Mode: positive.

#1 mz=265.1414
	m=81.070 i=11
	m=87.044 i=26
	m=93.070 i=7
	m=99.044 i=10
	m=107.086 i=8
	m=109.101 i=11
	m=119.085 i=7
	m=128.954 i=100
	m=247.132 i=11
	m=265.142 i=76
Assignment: Best ion formula, uncertain: C15H21O4+. This spectrum alone may not be enough to confirm it. It comes off at 4.3 min.

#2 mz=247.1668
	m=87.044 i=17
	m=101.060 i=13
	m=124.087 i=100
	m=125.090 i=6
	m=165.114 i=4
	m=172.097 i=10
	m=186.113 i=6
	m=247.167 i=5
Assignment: Best ion formula, uncertain: C12H19N6+. This ion alone may not settle the call. It comes off at 4.4 min.
Assigned peaks: 124.087 C6H10N3+; 247.167 C12H19N6+ (precursor)

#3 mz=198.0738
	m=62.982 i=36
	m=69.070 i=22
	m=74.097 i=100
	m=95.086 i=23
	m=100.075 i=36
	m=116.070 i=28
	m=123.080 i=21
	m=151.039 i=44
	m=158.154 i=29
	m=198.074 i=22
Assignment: Best ion formula, uncertain: C7H13NNaO4+. It comes off at 4.3 min.
Assigned peaks: 69.070 C5H9+; 74.097 C4H12N+; 95.086 C7H11+; 100.075 C5H10NO+ (loss of C2H3NaO3); 116.070 C5H10NO2+ (loss of C2H3NaO2); 198.074 C7H13NNaO4+ (precursor)

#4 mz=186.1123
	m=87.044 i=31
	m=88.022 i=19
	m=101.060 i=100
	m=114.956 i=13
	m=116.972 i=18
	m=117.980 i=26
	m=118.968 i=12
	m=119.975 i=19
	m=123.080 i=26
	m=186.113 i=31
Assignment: Best ion formula, uncertain: C9H16NO3+. It comes off at 4.4 min.
Assigned peaks: 87.044 C4H7O2+ (loss of C5H9NO); 101.060 C5H9O2+ (loss of C4H7NO); 123.080 C8H11O+ (loss of CH5NO2); 186.113 C9H16NO3+ (precursor)

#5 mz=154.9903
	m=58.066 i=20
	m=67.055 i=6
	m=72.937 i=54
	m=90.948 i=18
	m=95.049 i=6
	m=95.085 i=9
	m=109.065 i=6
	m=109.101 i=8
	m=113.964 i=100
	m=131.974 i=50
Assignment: Likely inorganic or metal-containing ion. It comes off at 4.3 min.

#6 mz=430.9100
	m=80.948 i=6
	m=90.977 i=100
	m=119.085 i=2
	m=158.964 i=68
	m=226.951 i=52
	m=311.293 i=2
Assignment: Likely inorganic or metal-containing ion. It comes off at 4.5 min.

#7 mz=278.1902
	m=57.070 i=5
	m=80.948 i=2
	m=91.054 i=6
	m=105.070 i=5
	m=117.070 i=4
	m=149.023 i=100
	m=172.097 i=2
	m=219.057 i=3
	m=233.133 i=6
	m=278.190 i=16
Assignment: Composition C20H24N+; not identified further. Much of the strong signal is not assigned to this ion. It comes off at 4.4 min.

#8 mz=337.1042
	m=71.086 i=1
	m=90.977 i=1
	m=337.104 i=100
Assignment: [M+Na]+ of C18H18O5, probably Diethylene glycol dibenzoate, O=C(OCCOCCOC(=O)c1ccccc1)c1ccccc1. This ion alone may not settle the call. It comes off at 4.4 min.
Assigned peaks: 71.086 C5H11+; 337.104 C18H18NaO5+ (precursor)

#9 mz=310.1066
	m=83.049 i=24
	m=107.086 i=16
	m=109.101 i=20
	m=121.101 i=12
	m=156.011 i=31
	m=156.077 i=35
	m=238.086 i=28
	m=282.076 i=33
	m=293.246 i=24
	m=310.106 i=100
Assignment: Neutral losses: C2H4 to 282.076. Small ions: 121.101 C9H13+, 109.101 C8H13+, 107.086 C8H11+. No confident formula. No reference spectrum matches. It comes off at 4.5 min.

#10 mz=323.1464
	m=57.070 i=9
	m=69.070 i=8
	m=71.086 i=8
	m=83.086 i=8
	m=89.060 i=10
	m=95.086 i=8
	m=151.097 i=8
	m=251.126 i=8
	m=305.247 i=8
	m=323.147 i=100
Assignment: Best ion formula, uncertain: C15H24NaO6+. This ion alone may not settle the call. It comes off at 4.4 min.
Assigned peaks: 57.070 C4H9+; 69.070 C5H9+; 71.086 C5H11+; 83.086 C6H11+; 89.060 C4H9O2+; 95.086 C7H11+; 151.097 C6H15O4+; 251.126 C12H20NaO4+ (loss of C3H4O2); 323.147 C15H24NaO6+ (precursor)

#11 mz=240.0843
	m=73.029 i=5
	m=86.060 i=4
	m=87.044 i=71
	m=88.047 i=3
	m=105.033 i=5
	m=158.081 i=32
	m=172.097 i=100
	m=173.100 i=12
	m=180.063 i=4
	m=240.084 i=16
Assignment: Ion C9H15NNaO5+, likely [M+Na]+ of C9H15NO5; structure open. This ion alone may not settle the call. It comes off at 4.5 min.
Assigned peaks: 73.029 C3H5O2+; 87.044 C4H7O2+; 105.033 C7H5O+; 158.081 C7H12NO3+ (loss of C2H3NaO2); 172.097 C8H14NO3+ (loss of CHNaO2); 240.084 C9H15NNaO5+ (precursor)

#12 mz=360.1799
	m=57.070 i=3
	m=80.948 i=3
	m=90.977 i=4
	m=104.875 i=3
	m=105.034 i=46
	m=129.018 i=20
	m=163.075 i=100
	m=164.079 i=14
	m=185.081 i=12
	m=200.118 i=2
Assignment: Tentatively Di(propylene glycol) dibenzoate, CC(COCC(C)OC(=O)c1ccccc1)OC(=O)c1ccccc1 (C20H22O5, [M+NH4]+). Likely class: Benzene and substituted derivatives. It comes off at 4.4 min.
Assigned peaks: 105.034 C7H5O+; 129.018 C5H5O4+; 163.075 C10H11O2+; 185.081 C9H13O4+
Ranked candidates for C20H22O5 [M+NH4]+: Di(propylene glycol) dibenzoate, CC(COCC(C)OC(=O)c1ccccc1)OC(=O)c1ccccc1 (0.61); 2-(2-benzoyloxypropoxy)propyl benzoate, CC(COC(=O)c1ccccc1)OCC(C)OC(=O)c1ccccc1 (0.14); 2-(1-benzoyloxypropan-2-yloxy)propyl benzoate, CC(COC(=O)c1ccccc1)OC(C)COC(=O)c1ccccc1 (0.06); 3-(3-benzoyloxypropoxy)propyl benzoate, O=C(OCCCOCCCOC(=O)c1ccccc1)c1ccccc1 (0.04); not listed (0.15)

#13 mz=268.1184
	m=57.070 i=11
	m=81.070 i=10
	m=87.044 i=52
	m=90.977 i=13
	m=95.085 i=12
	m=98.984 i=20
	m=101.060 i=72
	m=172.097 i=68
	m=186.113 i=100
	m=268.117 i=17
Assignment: Small ions: 95.085 C7H11+, 87.044 C4H7O2+, 81.070 C6H9+, 57.070 C4H9+. Formula candidates: C13H18NO5+, score 0.45. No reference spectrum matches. It comes off at 4.4 min.

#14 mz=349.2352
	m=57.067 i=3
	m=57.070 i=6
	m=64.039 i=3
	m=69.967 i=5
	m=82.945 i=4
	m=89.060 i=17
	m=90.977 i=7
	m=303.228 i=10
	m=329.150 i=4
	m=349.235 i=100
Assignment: Best ion formula, uncertain: C21H33O4+. A better scan would help confirm this. It comes off at 4.4 min.

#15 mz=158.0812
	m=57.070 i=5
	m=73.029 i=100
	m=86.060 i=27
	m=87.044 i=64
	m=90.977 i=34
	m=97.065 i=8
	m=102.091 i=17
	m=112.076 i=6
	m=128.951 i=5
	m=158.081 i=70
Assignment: Best ion formula, uncertain: C7H12NO3+. It comes off at 4.3 min.
Assigned peaks: 57.070 C4H9+; 73.029 C3H5O2+ (loss of C4H7NO); 86.060 C4H8NO+ (loss of C3H4O2); 87.044 C4H7O2+ (loss of C3H5NO); 97.065 C6H9O+ (loss of CH3NO2); 102.091 C5H12NO+ (loss of C2O2); 112.076 C6H10NO+ (loss of CH2O2); 158.081 C7H12NO3+ (precursor)

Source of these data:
Source: Homo sapiens
MS platform: Q Exactive
Study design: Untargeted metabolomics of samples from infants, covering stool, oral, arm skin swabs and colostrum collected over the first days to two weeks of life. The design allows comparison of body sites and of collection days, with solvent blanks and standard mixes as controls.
This injection: run type: standard; extract: ethanol-water (9:1); method: C18 reverse phase, positive ESI, Q Exactive
Tags: SEED, untargeted metabolomics, fecal
